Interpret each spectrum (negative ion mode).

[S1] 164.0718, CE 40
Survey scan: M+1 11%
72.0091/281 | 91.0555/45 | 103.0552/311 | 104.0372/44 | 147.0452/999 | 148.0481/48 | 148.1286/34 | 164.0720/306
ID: Likely Phenylalanine, NC(Cc1ccccc1)C(=O)O (C9H11NO2, [M-H]-). Likely class: Carboxylic acids and derivatives. Observed at 751 s.
Peak formulas, by exact mass: 72.0091: C2H2NO2- loss of C7H8; 91.0555: C7H7- from *Cc1ccccc1; 103.0552: C8H7- loss of CH3NO2; 147.0452: C9H7O2- loss of NH3; 164.0720: C9H10NO2- precursor
Possible structures for C9H11NO2 [M-H]- (probability): Phenylalanine, NC(Cc1ccccc1)C(=O)O, p=74%; not listed, p=26%

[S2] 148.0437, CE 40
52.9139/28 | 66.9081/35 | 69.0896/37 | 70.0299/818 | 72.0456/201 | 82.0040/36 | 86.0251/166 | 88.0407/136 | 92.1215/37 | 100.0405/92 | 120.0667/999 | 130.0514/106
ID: Composition C5H10NO2S-; not identified further. Likely class: Carboxylic acids and derivatives. The spectrum may be mixed. Observed at 751 s.
Peak formulas, by exact mass: 70.0299: C3H4NO- loss of C2H6OS; 72.0456: C3H6NO- loss of C2H4OS; 86.0251: C3H4NO2- loss of C2H6S; 88.0407: C3H6NO2- loss of C2H4S; 100.0405: C4H6NO2- loss of CH4S

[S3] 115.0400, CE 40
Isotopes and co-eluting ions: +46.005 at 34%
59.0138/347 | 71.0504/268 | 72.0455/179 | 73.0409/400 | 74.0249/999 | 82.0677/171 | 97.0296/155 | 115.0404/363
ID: Ion C5H7O3-, likely [M-H]- of C5H8O3; structure open. Some main peaks are unassigned, so the spectrum may be mixed. Observed at 751 s.

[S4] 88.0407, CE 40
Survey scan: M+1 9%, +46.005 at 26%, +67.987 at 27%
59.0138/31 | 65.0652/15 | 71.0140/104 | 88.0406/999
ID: Ion C3H6NO2-, likely [M-H]- of C3H7NO2; structure open. Observed at 752 s.
Peak formulas, by exact mass: 59.0138: C2H3O2- loss of CH3N; 71.0140: C3H3O2- loss of NH3; 88.0406: C3H6NO2- precursor

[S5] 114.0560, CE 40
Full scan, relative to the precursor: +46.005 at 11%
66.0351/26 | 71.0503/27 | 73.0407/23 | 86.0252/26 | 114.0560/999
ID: Ion C5H8NO2-, likely [M-H]- of C5H9NO2; structure open. Observed at 754 s.
Peak formulas, by exact mass: 66.0351: C4H4N- loss of CH4O2; 71.0503: C4H7O- loss of HNCO; 86.0252: C3H4NO2- loss of C2H4; 114.0560: C5H8NO2- precursor

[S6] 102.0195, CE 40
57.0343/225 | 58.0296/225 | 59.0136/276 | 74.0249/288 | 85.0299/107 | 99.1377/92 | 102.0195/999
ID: Tentatively N-formylglycine, O=CNCC(=O)O (C3H5NO3, [M-H]-). Likely class: Carboxylic acids and derivatives. Observed at 754 s.
Peak formulas, by exact mass: 58.0296: C2H4NO- loss of CO2; 59.0136: C2H3O2- loss of HNCO; 74.0249: C2H4NO2- loss of CO; 102.0195: C3H4NO3- precursor
Possible structures for C3H5NO3 [M-H]- (probability): N-formylglycine, O=CNCC(=O)O, p=69%; not listed, p=31%

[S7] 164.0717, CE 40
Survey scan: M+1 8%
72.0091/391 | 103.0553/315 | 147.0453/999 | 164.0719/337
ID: Likely Phenylalanine, NC(Cc1ccccc1)C(=O)O (C9H11NO2, [M-H]-). Likely class: Carboxylic acids and derivatives. Observed at 762 s.
Peak formulas, by exact mass: 72.0091: C2H2NO2- loss of C7H8; 103.0553: C8H7- loss of CH3NO2; 147.0453: C9H7O2- loss of NH3; 164.0719: C9H10NO2- precursor
Possible structures for C9H11NO2 [M-H]- (probability): Phenylalanine, NC(Cc1ccccc1)C(=O)O, p=74%; not listed, p=26%

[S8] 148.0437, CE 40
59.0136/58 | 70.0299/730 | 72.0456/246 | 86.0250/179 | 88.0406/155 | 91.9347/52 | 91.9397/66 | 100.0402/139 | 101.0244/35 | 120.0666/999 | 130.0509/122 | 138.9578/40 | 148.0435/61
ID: Composition C5H10NO2S-; not identified further. Likely class: Carboxylic acids and derivatives. The spectrum may be mixed. Observed at 762 s.
Peak formulas, by exact mass: 59.0136: C2H3O2- loss of C3H7NS; 70.0299: C3H4NO- loss of C2H6OS; 72.0456: C3H6NO- loss of C2H4OS; 86.0250: C3H4NO2- loss of C2H6S; 88.0406: C3H6NO2- loss of C2H4S; 100.0402: C4H6NO2- loss of CH4S; 148.0435: C5H10NO2S- precursor

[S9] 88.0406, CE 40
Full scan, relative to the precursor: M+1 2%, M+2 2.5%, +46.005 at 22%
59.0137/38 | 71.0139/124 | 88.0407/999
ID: Tentatively Alanine, CC(N)C(=O)O or a related isomer (C3H7NO2, [M-H]-). Likely class: Carboxylic acids and derivatives. Observed at 764 s.
Peak formulas, by exact mass: 59.0137: C2H3O2- loss of CH3N; 71.0139: C3H3O2- loss of NH3; 88.0407: C3H6NO2- precursor
Possible structures for C3H7NO2 [M-H]- (probability): Alanine, CC(N)C(=O)O, p=41%; beta-Alanine, NCCC(=O)O, p=6%; not listed, p=53%

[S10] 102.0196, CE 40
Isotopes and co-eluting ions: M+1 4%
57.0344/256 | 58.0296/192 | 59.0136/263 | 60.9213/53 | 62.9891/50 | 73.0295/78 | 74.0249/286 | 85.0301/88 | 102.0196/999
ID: Tentatively N-formylglycine, O=CNCC(=O)O (C3H5NO3, [M-H]-). Likely class: Carboxylic acids and derivatives. Observed at 766 s.
Peak formulas, by exact mass: 58.0296: C2H4NO- loss of CO2; 59.0136: C2H3O2- loss of HNCO; 74.0249: C2H4NO2- loss of CO; 102.0196: C3H4NO3- precursor
Possible structures for C3H5NO3 [M-H]- (probability): N-formylglycine, O=CNCC(=O)O, p=70%; not listed, p=30%

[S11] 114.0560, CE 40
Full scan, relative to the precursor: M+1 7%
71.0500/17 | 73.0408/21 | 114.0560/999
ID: Ion formula probably C5H8NO2-. A better scan would help confirm this. Observed at 778 s.

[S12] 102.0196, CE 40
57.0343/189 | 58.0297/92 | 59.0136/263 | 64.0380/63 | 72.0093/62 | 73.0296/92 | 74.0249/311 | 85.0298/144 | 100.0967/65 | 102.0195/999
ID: Tentatively N-formylglycine, O=CNCC(=O)O (C3H5NO3, [M-H]-). Likely class: Carboxylic acids and derivatives. Observed at 778 s.
Peak formulas, by exact mass: 58.0297: C2H4NO- loss of CO2; 59.0136: C2H3O2- loss of HNCO; 72.0093: C2H2NO2- loss of CH2O; 74.0249: C2H4NO2- loss of CO; 102.0195: C3H4NO3- precursor
Possible structures for C3H5NO3 [M-H]- (probability): N-formylglycine, O=CNCC(=O)O, p=70%; not listed, p=30%

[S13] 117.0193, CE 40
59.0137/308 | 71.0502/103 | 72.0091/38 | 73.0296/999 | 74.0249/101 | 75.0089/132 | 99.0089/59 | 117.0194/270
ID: Likely Succinic acid, O=C(O)CCC(=O)O (C4H6O4, [M-H]-). The spectrum may be mixed. Observed at 781 s.
Peak formulas, by exact mass: 59.0137: C2H3O2- acetate or sugar cross-ring ion; 73.0296: C3H5O2- loss of CO2; 75.0089: C2H3O3- loss of C2H2O; 99.0089: C4H3O3- loss of H2O; 117.0194: C4H5O4- precursor
Possible structures for C4H6O4 [M-H]- (probability): Succinic acid, O=C(O)CCC(=O)O, p=77%; not listed, p=23%

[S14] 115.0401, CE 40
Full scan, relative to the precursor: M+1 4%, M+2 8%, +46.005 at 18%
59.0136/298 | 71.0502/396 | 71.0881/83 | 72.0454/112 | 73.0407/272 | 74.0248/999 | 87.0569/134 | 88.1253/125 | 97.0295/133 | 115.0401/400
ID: Ion C5H7O3-, likely [M-H]- of C5H8O3; structure open. Observed at 781 s.

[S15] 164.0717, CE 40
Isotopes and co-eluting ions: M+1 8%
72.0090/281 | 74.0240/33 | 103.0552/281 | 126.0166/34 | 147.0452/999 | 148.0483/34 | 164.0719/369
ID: Likely Phenylalanine, NC(Cc1ccccc1)C(=O)O (C9H11NO2, [M-H]-). Likely class: Carboxylic acids and derivatives. Observed at 786 s.
Peak formulas, by exact mass: 72.0090: C2H2NO2- loss of C7H8; 103.0552: C8H7- loss of CH3NO2; 147.0452: C9H7O2- loss of NH3; 164.0719: C9H10NO2- precursor
Possible structures for C9H11NO2 [M-H]- (probability): Phenylalanine, NC(Cc1ccccc1)C(=O)O, p=74%; not listed, p=26%

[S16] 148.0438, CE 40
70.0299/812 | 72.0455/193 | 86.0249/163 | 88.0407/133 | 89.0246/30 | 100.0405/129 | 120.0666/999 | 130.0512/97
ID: Composition C5H10NO2S-; not identified further. Likely class: Carboxylic acids and derivatives. The spectrum may be mixed. Observed at 786 s.
Peak formulas, by exact mass: 70.0299: C3H4NO- loss of C2H6OS; 72.0455: C3H6NO- loss of C2H4OS; 86.0249: C3H4NO2- loss of C2H6S; 88.0407: C3H6NO2- loss of C2H4S; 100.0405: C4H6NO2- loss of CH4S

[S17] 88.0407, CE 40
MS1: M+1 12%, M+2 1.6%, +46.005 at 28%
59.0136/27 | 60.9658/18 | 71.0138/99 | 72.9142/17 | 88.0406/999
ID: Ion C3H6NO2-, likely [M-H]- of C3H7NO2; structure open. Observed at 788 s.
Peak formulas, by exact mass: 59.0136: C2H3O2- loss of CH3N; 71.0138: C3H3O2- loss of NH3; 88.0406: C3H6NO2- precursor

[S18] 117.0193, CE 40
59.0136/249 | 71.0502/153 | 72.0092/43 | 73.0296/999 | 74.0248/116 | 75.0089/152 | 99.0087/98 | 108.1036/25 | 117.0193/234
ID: Tentatively Succinic acid, O=C(O)CCC(=O)O (C4H6O4, [M-H]-). The spectrum may be mixed. Observed at 793 s.
Peak formulas, by exact mass: 59.0136: C2H3O2- loss of C2H2O2; 73.0296: C3H5O2- loss of CO2; 75.0089: C2H3O3- loss of C2H2O; 99.0087: C4H3O3- loss of H2O; 117.0193: C4H5O4- precursor
Possible structures for C4H6O4 [M-H]- (probability): Succinic acid, O=C(O)CCC(=O)O, p=56%; not listed, p=44%

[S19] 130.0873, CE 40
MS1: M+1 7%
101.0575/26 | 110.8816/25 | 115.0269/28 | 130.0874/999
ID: Ion formula probably C6H12NO2-. Observed at 795 s.

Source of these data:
Organism: Mus musculus
Instrument: Thermo Q Exactive Orbitrap
Preparation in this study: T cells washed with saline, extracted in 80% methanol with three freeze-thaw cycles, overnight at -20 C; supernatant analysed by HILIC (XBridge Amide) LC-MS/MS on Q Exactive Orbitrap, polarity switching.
Extract: 80% methanol
Material: T cells
Sample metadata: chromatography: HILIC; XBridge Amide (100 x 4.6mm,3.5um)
